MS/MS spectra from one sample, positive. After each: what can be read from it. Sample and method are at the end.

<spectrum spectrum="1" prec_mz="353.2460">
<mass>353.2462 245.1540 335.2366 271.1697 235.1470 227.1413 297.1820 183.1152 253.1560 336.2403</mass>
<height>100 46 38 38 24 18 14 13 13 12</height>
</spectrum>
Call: Ion formula probably C24H33O2+. This scan alone may not settle the call. Retention 269 s.
Assigned peaks: 183.1152 C14H15+ (C10H18O2 lost); 227.1413 C16H19O+ (C8H14O lost); 235.1470 C18H19+ (C6H14O2 lost); 245.1540 C16H21O2+ (C8H12 lost); 271.1697 C18H23O2+ (C6H10 lost); 335.2366 C24H31O+ (H2O lost); 353.2462 precursor

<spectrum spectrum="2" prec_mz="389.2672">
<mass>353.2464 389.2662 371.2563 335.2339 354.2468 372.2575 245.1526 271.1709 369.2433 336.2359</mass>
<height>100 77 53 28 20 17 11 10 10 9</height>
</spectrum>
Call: The ion is C24H37O4+. Class: Steroids and steroid derivatives. This scan alone may not settle the call. Retention 270 s.
Ranked candidates: 3,12-Diketocholanic acid, CC(CCC(=O)O)C1CCC2C3CCC4CC(=O)CCC4(C)C3CC(=O)C12C as [M+H]+, p=23%; 7-Ketodeoxycholic acid, CC(CCC(=O)O)C1CCC2C3C(=O)CC4CC(O)CCC4(C)C3CC(O)C12C as [M+H-H2O]+, p=6%; 3beta,7alpha,12alpha-Trihydroxychol-5-en-24-oic Acid, CC(CCC(=O)O)C1CCC2C3C(O)C=C4CC(O)CCC4(C)C3CC(O)C12C as [M+H-H2O]+, p=5%; not listed, p=66%
Assigned peaks: 245.1526 C16H21O2+ (C8H16O2 lost); 353.2464 C24H33O2+ (2 H2O lost); 371.2563 C24H35O3+ (H2O lost); 389.2662 precursor

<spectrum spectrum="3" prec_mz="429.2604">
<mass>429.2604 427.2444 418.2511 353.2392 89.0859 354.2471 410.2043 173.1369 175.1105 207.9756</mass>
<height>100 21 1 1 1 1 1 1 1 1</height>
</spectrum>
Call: Ion formula probably C24H38NaO5+. Retention 270 s.

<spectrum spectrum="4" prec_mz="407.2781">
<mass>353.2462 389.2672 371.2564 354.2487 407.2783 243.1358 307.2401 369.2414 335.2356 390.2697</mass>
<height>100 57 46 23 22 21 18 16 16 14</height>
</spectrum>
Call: [M+H]+ of C24H38O5; best candidate, uncertain: 3-alpha-7-beta-12-keto, CC(CCC(=O)O)C1CCC2C3C(O)CC4CC(O)CCC4(C)C3CC(=O)C12C. Class: Steroids and steroid derivatives. Retention 270 s.
Ranked candidates for C24H38O5 [M+H]+: 3-alpha-7-beta-12-keto, CC(CCC(=O)O)C1CCC2C3C(O)CC4CC(O)CCC4(C)C3CC(=O)C12C, p=57%; 3alpha,12beta-Dihydroxy-11-oxo-5beta-cholan-24-oic Acid, CC(CCC(=O)O)C1CCC2C3CCC4CC(O)CCC4(C)C3C(=O)C(O)C12C, p=5%; CC(CCC(=O)O)C1CC(=O)C2C3CCC4CC(O)CCC4(C)C3CC(O)C12C, p=4%; not listed, p=34%
Assigned peaks: 307.2401 C23H31+ (CH8O5 lost); 335.2356 C24H31O+ (H8O4 lost); 353.2462 C24H33O2+ (3 H2O lost); 371.2564 C24H35O3+ (2 H2O lost); 389.2672 C24H37O4+ (H2O lost); 407.2783 precursor

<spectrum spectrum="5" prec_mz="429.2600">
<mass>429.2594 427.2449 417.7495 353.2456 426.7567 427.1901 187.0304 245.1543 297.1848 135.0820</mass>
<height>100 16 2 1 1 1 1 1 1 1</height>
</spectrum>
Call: Ion formula probably C24H38NaO5+. This scan alone may not settle the call. Retention 271 s.

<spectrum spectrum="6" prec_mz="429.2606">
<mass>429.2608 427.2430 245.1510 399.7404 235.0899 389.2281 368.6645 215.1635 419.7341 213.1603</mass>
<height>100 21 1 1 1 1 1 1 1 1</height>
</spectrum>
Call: Ion formula probably C24H38NaO5+. This scan alone may not settle the call. Retention 272 s.

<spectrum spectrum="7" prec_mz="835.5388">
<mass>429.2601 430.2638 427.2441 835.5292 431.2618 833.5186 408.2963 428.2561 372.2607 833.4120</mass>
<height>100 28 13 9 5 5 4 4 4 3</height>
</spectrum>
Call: The ion is C48H76NaO10+. This scan alone may not settle the call. Retention 273 s.
Assigned peaks: 427.2441 C24H36NaO5+; 835.5292 precursor

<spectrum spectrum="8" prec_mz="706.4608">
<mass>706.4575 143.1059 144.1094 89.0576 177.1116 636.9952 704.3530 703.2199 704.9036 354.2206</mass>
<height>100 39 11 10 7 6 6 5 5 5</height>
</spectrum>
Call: Ion formula probably C32H68NO15+. This scan alone may not settle the call. Retention 273 s.

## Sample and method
Source: Homo sapiens
Acquired on: maXis
Study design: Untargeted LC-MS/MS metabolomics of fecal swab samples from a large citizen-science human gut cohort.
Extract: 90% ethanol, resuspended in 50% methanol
Clinical group: unhealthy (not otherwise specified)
Material: feces
Project: AmericanGut3K dataset
